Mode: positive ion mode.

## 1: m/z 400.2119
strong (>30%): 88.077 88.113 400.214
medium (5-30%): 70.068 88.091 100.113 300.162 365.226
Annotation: By mass alone: 100.113 C6H14N+, 88.077 C4H10NO+. RT = 206 s

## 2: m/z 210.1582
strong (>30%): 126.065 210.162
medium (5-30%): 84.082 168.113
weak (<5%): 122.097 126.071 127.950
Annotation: By mass alone: 84.082 C5H10N+. Commonly read as 84.082 (lysine or pipecolate immonium), though other structures fit. RT = 213 s

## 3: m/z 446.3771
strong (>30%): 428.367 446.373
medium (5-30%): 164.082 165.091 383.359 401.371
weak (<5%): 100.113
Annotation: Tentative formulas, best first: C25H53NO3P+ (47% of fragment height). Precursor loses H2O to 428.367. RT = 214 s

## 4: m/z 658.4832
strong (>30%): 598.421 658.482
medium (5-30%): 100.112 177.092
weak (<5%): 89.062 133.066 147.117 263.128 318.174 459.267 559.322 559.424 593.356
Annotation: By mass alone: 147.117 C11H15+, 100.112 C6H14N+. RT = 225 s

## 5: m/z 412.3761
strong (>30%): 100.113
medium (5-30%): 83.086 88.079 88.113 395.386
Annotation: Tentative formulas, best first: C25H50NO3+ (37% of fragment height). By mass alone: 100.113 C6H14N+, 83.086 C6H11+. RT = 239 s

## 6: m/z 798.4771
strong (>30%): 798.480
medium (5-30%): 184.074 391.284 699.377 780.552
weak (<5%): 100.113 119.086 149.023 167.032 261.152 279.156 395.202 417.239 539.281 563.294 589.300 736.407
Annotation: By mass alone: 119.086 C9H11+, 100.113 C6H14N+. RT = 251 s

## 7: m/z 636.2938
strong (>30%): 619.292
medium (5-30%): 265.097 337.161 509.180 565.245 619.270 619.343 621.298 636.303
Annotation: Tentative formulas, best first: C31H46N3O9S+ (75% of fragment height). Precursor loses NH3 to 619.270. RT = 283 s

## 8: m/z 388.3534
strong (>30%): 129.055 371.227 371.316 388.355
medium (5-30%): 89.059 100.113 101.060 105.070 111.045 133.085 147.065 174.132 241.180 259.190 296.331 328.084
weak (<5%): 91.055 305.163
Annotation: By mass alone: 111.045 C6H7O2+, 105.070 C8H9+, 101.060 C5H9O2+, 100.113 C6H14N+, 89.059 C4H9O2+. RT = 289 s

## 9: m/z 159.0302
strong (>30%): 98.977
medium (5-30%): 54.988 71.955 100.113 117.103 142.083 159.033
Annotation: Likely inorganic or metal-containing ion. (p = 0.80). RT = 303 s

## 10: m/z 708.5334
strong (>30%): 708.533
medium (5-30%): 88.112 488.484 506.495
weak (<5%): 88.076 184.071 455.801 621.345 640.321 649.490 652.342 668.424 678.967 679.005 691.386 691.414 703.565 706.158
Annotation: By mass alone: 88.112 C5H14N+, 88.076 C4H10NO+. RT = 328 s

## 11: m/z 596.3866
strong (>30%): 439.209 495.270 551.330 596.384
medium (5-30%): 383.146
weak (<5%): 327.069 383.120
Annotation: Tentative formulas, best first: C43H50NO+ (94% of fragment height). Precursor loses C2H7N to 551.330. RT = 336 s

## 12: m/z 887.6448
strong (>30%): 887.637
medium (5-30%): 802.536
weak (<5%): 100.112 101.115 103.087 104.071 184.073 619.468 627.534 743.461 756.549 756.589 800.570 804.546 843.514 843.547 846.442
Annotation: By mass alone: 104.071 C4H10NO2+, 103.087 C4H11N2O+, 100.112 C6H14N+. RT = 338 s

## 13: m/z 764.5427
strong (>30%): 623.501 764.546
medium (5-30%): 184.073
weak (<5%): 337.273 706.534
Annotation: Likely the lipid PS 34:0 (C40H78NO10P, [M+H]+). (p = 0.79). RT = 360 s.
Fragment ions: 184.073: C5H15NO4P+; 337.273: C21H37O3+; 623.501: C34H72O7P+; 764.546: C40H79NO10P+ (precursor)

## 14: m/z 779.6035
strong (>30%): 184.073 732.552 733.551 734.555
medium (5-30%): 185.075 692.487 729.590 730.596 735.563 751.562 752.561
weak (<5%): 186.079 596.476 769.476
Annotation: Tentatively the lipid SM 40:5;O2 (C45H83N2O6P, [M+H]+). (p = 0.52). RT = 362 s.
Fragment ions: 184.073: C5H15NO4P+; 729.590: C41H82N2O6P+; 733.551: C44H78O6P+

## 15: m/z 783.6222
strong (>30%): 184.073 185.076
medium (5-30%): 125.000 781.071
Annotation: Tentative composition C45H86N2O6P+. The selected precursor is its M+2 isotope peak. (p = 0.52). RT = 372 s

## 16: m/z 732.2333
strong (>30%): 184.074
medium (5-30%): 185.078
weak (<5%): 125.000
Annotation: Unassigned. RT = 394 s

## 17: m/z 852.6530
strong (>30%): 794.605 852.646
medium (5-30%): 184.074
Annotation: Tentative composition C49H91NO8P+. This scan alone may not settle the call. (p = 0.68). RT = 428 s.
Fragment ions: 184.074: C5H15NO4P+; 794.605: C46H85NO7P+; 852.646: C49H91NO8P+ (precursor)

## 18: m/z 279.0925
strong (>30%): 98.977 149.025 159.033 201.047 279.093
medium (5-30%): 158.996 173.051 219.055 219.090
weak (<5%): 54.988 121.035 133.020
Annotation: The ion is C18H16OP+. Some main peaks are unassigned, so the spectrum may be mixed. RT = 445 s

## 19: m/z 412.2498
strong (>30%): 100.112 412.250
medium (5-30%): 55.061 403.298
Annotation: Tentative formulas, best first: C25H34NO4+ (58% of fragment height). By mass alone: 100.112 C6H14N+. RT = 445 s

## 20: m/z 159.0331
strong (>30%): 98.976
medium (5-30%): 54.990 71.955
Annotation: Likely inorganic or metal-containing ion. (p = 0.80). RT = 489 s

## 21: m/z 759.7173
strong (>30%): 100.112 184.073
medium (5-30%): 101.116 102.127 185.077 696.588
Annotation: By mass alone: 102.127 C6H16N+, 100.112 C6H14N+. RT = 554 s

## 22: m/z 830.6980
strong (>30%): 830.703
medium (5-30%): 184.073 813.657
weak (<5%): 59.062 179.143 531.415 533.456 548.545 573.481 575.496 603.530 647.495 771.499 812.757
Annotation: Tentative composition C48H97NO7P+. RT = 571 s

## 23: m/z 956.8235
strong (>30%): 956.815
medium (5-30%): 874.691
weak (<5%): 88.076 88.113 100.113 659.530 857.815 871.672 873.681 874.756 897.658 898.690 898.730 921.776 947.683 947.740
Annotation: By mass alone: 88.113 C5H14N+, 88.076 C4H10NO+. RT = 585 s

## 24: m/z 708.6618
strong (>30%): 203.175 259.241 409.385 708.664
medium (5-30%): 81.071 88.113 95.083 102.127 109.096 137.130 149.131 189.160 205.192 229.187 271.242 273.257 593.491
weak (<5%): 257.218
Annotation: Tentative composition C48H86NO2+. (p = 0.66). RT = 606 s.
Fragment ions: 81.071: C6H9+; 259.241: C19H31+; 271.242: C20H31+; 273.257: C20H33+; 409.385: C30H49+; 708.664: C48H86NO2+ (precursor)
Ranked candidates for C48H82O2 [M+NH4]+: lanosteryl oleate, CCCCCCCCC=CCCCCCCCC(=O)OC1CCC2(C)C3=C(CCC2C1(C)C)C1(C)CCC(C(C)CCC=C(C)C)C1(C)CC3 0.13; none of these 0.87

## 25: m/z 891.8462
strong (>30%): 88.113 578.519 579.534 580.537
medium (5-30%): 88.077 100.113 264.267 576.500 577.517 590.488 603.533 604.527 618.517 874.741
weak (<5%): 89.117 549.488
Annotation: By mass alone: 100.113 C6H14N+, 88.113 C5H14N+. RT = 607 s

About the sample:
Organism or sample type: Homo sapiens
This injection: material: plasma; treatment: peak exercise; clinical group: scleroderma, high risk, borderline pulmonary pressures; method: reversed-phase LC-MS, positive mode, QTOF
Title: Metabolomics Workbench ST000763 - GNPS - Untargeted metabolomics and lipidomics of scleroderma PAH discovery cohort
